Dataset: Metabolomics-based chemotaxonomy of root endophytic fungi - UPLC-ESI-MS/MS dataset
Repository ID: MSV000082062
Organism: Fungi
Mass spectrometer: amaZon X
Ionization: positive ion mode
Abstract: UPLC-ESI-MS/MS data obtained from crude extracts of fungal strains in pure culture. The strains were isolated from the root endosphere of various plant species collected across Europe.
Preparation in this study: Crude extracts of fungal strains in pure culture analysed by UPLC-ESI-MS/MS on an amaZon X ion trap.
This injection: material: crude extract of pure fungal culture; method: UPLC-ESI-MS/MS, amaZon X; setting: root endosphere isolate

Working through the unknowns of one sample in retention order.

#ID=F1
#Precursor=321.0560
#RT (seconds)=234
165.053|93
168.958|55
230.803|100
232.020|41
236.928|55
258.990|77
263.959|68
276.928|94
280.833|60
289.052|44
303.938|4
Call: Reads as inorganic or metal-containing ion.

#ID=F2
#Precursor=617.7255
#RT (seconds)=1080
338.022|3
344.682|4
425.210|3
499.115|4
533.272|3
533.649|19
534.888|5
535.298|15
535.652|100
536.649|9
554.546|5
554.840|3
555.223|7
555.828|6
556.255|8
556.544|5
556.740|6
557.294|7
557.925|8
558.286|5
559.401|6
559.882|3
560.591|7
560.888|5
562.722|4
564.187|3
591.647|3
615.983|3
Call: Reads as inorganic or metal-containing ion.

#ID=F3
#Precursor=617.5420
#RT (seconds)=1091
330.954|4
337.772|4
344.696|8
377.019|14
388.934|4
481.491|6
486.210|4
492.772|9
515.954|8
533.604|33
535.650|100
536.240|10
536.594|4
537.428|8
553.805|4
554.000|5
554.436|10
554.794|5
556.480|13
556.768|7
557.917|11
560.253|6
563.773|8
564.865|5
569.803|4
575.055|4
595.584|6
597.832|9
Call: Reads as inorganic or metal-containing ion.
